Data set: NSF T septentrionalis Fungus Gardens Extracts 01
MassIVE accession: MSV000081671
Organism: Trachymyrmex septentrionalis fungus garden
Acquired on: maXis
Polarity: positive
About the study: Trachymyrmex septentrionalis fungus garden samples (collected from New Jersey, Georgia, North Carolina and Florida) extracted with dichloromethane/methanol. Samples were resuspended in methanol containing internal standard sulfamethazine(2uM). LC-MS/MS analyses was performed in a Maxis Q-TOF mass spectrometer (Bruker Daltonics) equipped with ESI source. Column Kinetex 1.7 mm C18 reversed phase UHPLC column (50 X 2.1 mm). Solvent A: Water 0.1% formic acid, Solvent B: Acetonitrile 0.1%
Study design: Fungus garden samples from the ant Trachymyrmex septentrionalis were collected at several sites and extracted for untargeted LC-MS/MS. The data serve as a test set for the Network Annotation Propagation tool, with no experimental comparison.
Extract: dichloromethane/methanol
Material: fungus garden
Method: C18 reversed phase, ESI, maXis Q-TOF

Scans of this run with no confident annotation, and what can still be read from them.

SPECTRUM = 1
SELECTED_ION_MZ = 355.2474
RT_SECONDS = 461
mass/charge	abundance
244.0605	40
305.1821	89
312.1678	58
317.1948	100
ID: Tentative composition C20H35O5+.

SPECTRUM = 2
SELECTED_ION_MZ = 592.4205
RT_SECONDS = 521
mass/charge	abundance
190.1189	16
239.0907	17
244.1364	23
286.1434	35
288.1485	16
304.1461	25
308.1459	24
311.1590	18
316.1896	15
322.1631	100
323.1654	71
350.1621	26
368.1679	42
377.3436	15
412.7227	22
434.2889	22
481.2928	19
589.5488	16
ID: Tentative composition C34H58NO7+.

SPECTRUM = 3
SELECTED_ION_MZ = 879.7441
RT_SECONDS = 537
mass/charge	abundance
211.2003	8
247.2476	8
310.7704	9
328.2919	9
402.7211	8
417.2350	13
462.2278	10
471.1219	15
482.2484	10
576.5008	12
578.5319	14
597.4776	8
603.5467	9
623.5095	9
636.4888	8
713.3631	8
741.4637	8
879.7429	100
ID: Tentative composition C57H99O6+.

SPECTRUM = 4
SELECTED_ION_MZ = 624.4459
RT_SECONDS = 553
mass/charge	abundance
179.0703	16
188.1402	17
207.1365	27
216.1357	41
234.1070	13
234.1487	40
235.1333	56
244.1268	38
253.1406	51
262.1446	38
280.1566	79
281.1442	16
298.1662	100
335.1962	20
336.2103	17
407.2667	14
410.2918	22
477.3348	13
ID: Tentative composition C35H62NO8+. Another ion of the same compound would help confirm this.

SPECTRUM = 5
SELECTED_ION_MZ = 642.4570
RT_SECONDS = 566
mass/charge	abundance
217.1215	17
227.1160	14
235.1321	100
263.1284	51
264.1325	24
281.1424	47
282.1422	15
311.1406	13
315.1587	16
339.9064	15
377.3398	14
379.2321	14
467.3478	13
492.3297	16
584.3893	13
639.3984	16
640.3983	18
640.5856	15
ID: Tentative composition C35H64NO9+. Confidence 0.58.
Peaks:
- 584.3893: C32H56O9+•
- 379.2321: C18H35O8+
- 377.3398: C25H45O2+
- 315.1587: C19H23O4+
- 263.1284: C15H19O4+
- 235.1321: C14H19O3+
- 227.1160: C11H17NO4+•
- 217.1215: C14H17O2+

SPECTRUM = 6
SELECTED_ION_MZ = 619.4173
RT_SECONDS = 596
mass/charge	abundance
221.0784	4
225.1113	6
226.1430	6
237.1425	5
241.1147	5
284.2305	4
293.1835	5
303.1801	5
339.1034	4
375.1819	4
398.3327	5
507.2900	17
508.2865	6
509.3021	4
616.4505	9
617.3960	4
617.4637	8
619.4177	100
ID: Tentative composition C34H60NaO8+.

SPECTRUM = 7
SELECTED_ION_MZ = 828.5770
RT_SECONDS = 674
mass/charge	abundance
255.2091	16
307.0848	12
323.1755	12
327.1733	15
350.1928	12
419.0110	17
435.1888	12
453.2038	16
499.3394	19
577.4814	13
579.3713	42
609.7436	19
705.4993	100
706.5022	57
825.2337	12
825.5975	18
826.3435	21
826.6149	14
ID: Likely siloxane background ion. This scan alone may not settle the call. Confidence 0.87.

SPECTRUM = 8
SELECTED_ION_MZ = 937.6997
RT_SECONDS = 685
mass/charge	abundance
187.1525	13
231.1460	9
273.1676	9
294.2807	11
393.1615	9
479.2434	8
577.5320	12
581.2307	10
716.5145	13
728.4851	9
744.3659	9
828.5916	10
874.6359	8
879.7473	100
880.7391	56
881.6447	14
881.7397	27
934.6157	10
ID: Tentative composition C53H98N2O9P+. Much of the strong signal is not assigned to this ion.
